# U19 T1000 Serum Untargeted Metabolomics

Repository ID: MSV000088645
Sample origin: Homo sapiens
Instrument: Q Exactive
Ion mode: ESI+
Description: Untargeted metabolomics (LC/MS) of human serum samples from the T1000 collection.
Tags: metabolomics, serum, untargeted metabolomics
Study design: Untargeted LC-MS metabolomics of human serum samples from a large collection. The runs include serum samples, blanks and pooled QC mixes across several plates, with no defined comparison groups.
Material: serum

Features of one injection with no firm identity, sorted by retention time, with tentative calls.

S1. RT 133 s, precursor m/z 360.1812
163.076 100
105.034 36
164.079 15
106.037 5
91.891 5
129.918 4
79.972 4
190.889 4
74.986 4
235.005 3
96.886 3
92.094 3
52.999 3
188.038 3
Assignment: Tentative composition C20H26NO5+. This scan alone may not settle the call. Confidence 0.88.
Peak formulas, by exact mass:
  m/z 105.034 C7H5O+
  m/z 163.076 C10H11O2+ (loss of C10H15NO3)

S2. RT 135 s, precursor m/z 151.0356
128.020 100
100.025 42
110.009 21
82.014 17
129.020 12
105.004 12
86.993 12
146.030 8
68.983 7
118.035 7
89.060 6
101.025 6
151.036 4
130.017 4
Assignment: Likely magnesium adduct ion: MgC5H7N2O2+. Confidence 0.79.

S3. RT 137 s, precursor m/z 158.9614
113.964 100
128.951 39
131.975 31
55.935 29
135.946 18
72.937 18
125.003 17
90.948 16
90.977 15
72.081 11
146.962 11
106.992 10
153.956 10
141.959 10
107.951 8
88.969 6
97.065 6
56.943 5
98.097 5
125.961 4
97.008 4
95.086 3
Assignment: Likely inorganic or metal-containing ion. Confidence 0.80.

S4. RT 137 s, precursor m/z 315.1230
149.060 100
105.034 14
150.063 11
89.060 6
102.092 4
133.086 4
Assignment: Tentatively Diethylene glycol dibenzoate, O=C(OCCOCCOC(=O)c1ccccc1)c1ccccc1 (C18H18O5, [M+H]+). Confidence 0.67.
Ranked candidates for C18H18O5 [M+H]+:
  0.67 Diethylene glycol dibenzoate, O=C(OCCOCCOC(=O)c1ccccc1)c1ccccc1
  0.33 not listed
Peak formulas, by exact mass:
  m/z 105.034 C7H5O+
  m/z 149.060 C9H9O2+ (loss of C9H10O3)

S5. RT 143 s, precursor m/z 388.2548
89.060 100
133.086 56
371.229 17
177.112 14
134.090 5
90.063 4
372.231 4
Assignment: Likely Octaethylene glycol, OCCOCCOCCOCCOCCOCCOCCOCCO (C16H34O9, [M+NH4]+). Likely class: Organooxygen compounds. Confidence 0.89.
Ranked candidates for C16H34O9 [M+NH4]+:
  0.89 Octaethylene glycol, OCCOCCOCCOCCOCCOCCOCCOCCO
  0.11 not listed
Peak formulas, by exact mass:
  m/z 89.060 C4H9O2+ from *CCOCCO
  m/z 133.086 C6H13O3+ from *CCOCCOCCO
  m/z 177.112 C8H17O4+ from *CCOCCOCCOCCO
  m/z 371.229 C16H35O9+ (loss of NH3)

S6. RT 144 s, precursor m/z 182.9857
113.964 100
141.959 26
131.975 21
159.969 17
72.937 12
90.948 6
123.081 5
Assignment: Likely inorganic or metal-containing ion. Confidence 0.80.

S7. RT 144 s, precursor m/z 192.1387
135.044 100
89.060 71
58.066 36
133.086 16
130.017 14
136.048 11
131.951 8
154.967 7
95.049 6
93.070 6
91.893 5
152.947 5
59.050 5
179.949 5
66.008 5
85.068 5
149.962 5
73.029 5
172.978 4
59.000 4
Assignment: Fragments with one fitting formula: 95.049 C6H7O+, 93.070 C7H9+, 58.066 C3H8N+. No confident formula. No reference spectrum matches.

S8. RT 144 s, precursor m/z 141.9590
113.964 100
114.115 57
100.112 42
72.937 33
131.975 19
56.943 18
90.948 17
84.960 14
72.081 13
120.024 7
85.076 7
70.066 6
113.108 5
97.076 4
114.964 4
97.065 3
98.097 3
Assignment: Likely inorganic or metal-containing ion. Confidence 0.80.

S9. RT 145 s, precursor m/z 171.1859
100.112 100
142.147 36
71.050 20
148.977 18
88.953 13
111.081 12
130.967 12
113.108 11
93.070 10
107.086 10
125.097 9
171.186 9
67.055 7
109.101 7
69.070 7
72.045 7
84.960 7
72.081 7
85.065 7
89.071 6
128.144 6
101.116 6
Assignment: C10H23N2+; most likely C10H22N2 as [M+H]+. No structure assigned. Confidence 0.84.
Ranked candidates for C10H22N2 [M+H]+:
  0.16 N,N,N',N'-tetraethylethene-1,2-diamine, CCN(C=CN(CC)CC)CC
  0.84 not listed
Peak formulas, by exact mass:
  m/z 67.055 C5H7+ (loss of C5H16N2)
  m/z 69.070 C5H9+ (loss of C5H14N2)
  m/z 72.081 C4H10N+ (loss of C6H13N)
  m/z 93.070 C7H9+ (loss of C3H14N2)
  m/z 100.112 C6H14N+ (loss of C4H9N)
  m/z 113.108 C6H13N2+ (loss of C4H10)
  m/z 128.144 C8H18N+ (loss of C2H5N)
  m/z 171.186 C10H23N2+ (precursor)

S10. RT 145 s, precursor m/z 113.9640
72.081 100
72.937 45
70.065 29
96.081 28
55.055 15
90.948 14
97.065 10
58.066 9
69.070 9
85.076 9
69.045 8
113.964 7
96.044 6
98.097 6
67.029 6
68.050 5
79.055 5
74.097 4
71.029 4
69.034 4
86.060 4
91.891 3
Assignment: No confident formula. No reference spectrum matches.

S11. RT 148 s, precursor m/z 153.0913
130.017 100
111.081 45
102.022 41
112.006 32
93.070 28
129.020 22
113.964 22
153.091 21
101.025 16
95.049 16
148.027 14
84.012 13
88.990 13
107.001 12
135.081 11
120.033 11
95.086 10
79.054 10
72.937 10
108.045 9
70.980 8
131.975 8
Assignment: C9H13O2+; most likely C9H12O2 as [M+H]+. No structure assigned. Some main peaks are unassigned, so the spectrum may be mixed.

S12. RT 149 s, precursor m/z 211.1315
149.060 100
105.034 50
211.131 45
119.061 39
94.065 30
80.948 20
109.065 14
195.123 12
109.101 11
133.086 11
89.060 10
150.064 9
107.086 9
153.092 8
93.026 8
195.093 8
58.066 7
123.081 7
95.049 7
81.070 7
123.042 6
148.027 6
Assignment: Tentative composition C10H20NaO3+. This scan alone may not settle the call. Some main peaks are unassigned, so the spectrum may be mixed.

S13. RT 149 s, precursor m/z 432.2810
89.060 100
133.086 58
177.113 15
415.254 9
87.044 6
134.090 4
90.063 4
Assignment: Likely Nonaethylene glycol, OCCOCCOCCOCCOCCOCCOCCOCCOCCO (C18H38O10, [M+NH4]+). Confidence 0.87.
Ranked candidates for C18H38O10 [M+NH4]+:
  0.87 Nonaethylene glycol, OCCOCCOCCOCCOCCOCCOCCOCCOCCO
  0.13 not listed
Peak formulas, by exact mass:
  m/z 87.044 C4H7O2+
  m/z 89.060 C4H9O2+ from *CCOCCO
  m/z 133.086 C6H13O3+ from *CCOCCOCCO
  m/z 177.113 C8H17O4+ from *CCOCCOCCOCCO
  m/z 415.254 C18H39O10+ (loss of NH3)

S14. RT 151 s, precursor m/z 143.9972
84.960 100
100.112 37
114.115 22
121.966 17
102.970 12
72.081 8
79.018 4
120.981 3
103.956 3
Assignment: No confident formula. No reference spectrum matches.

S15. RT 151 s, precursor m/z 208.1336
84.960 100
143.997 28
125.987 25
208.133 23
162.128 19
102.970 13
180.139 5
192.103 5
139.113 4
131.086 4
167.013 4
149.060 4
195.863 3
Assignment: Tentative composition C12H18NO2+. The call may need more than this one scan. Some main peaks are unassigned, so the spectrum may be mixed.

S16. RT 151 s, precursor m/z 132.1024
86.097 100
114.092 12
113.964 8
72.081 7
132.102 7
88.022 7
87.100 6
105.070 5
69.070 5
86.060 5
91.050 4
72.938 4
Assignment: Tentatively Leucine, CC(C)CC(N)C(=O)O or a related isomer (C6H13NO2, [M+H]+). Confidence 0.58.
Ranked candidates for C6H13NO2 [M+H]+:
  0.58 Leucine, CC(C)CC(N)C(=O)O
  0.10 Isoleucine, CCC(C)C(N)C(=O)O
  0.32 not listed
Peak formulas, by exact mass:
  m/z 69.070 C5H9+ (loss of CH5NO2)
  m/z 72.081 C4H10N+ (loss of C2H4O2)
  m/z 86.060 C4H8NO+ (loss of C2H6O)
  m/z 86.097 C5H12N+ (loss of CH2O2)
  m/z 114.092 C6H12NO+ (loss of H2O)
  m/z 132.102 C6H14NO2+ (precursor)

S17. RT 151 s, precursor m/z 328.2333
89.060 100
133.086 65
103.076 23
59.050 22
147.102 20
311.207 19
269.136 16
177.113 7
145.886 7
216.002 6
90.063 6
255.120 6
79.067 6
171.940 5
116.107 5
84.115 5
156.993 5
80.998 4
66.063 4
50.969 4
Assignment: Tentatively COCCOCCOCCOCCOCCOCCOC (C14H30O7, [M+NH4]+). Confidence 0.58.
Ranked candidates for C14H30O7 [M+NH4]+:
  0.58 COCCOCCOCCOCCOCCOCCOC
  0.42 not listed
Peak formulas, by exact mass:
  m/z 59.050 C3H7O+
  m/z 80.998 C4HO2+
  m/z 89.060 C4H9O2+
  m/z 103.076 C5H11O2+
  m/z 133.086 C6H13O3+ (loss of C8H21NO4)
  m/z 147.102 C7H15O3+ (loss of C7H19NO4)
  m/z 177.113 C8H17O4+ (loss of C6H17NO3)
  m/z 311.207 C14H31O7+ (loss of NH3)

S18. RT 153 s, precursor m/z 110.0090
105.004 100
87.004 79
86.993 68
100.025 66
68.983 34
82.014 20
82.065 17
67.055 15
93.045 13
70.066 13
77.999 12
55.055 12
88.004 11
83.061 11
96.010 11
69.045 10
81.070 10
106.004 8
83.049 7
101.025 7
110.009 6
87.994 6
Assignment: Likely magnesium adduct ion: MgC3H4NO2+. Confidence 0.96.

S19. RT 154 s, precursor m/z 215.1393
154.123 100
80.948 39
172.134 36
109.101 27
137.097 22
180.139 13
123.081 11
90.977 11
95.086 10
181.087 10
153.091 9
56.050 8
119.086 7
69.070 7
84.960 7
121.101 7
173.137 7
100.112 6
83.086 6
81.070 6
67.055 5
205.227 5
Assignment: Tentatively Dethiobiotin, CC1NC(=O)NC1CCCCCC(=O)O (C10H18N2O3, [M+H]+). Confidence 0.59.
Ranked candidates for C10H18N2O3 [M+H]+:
  0.59 Dethiobiotin, CC1NC(=O)NC1CCCCCC(=O)O
  0.10 2-[1-[(carbamoylamino)methyl]cyclohexyl]acetic acid, NC(=O)NCC1(CC(=O)O)CCCCC1
  0.31 not listed
Peak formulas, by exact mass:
  m/z 56.050 C3H6N+ (loss of C7H13NO3)
  m/z 67.055 C5H7+ (loss of C5H12N2O3)
  m/z 69.070 C5H9+ (loss of C5H10N2O3)
  m/z 81.070 C6H9+ (loss of C4H10N2O3)
  m/z 83.086 C6H11+ (loss of C4H8N2O3)
  m/z 95.086 C7H11+ (loss of C3H8N2O3)
  m/z 100.112 C6H14N+ (loss of C4H5NO3)
  m/z 109.101 C8H13+ (loss of C2H6N2O3)
  m/z 119.086 C9H11+ (loss of CH8N2O3)
  m/z 121.101 C9H13+ (loss of CH6N2O3)
  m/z 123.081 C8H11O+ (loss of C2H8N2O2)
  m/z 137.097 C9H13O+ (loss of CH6N2O2)
  m/z 153.091 C9H13O2+ (loss of CH6N2O)
  m/z 154.123 C9H16NO+ (loss of CH3NO2)
  m/z 172.134 C9H18NO2+ (loss of HNCO)

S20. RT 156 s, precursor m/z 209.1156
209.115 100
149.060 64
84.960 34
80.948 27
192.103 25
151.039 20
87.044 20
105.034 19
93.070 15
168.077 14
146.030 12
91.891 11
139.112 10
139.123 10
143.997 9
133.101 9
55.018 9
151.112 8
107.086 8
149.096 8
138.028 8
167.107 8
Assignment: Tentative composition C10H18NaO3+. The call may need more than this one scan. Some main peaks are unassigned, so the spectrum may be mixed.

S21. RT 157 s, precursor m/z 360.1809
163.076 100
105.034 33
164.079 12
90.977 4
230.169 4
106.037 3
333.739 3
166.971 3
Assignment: Tentatively Di(propylene glycol) dibenzoate, CC(COCC(C)OC(=O)c1ccccc1)OC(=O)c1ccccc1 (C20H22O5, [M+NH4]+). Confidence 0.55.
Ranked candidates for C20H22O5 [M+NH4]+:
  0.55 Di(propylene glycol) dibenzoate, CC(COCC(C)OC(=O)c1ccccc1)OC(=O)c1ccccc1
  0.14 2-(2-benzoyloxypropoxy)propyl benzoate, CC(COC(=O)c1ccccc1)OCC(C)OC(=O)c1ccccc1
  0.06 2-(1-benzoyloxypropan-2-yloxy)propyl benzoate, CC(COC(=O)c1ccccc1)OC(C)COC(=O)c1ccccc1
  0.04 3-(3-benzoyloxypropoxy)propyl benzoate, O=C(OCCCOCCCOC(=O)c1ccccc1)c1ccccc1
  0.21 not listed
Peak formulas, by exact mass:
  m/z 105.034 C7H5O+
  m/z 163.076 C10H11O2+ (loss of C10H15NO3)

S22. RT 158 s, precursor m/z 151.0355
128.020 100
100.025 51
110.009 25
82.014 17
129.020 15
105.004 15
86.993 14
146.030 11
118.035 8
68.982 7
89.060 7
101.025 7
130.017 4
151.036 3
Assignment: Likely magnesium adduct ion: MgC5H7N2O2+. Confidence 0.79.
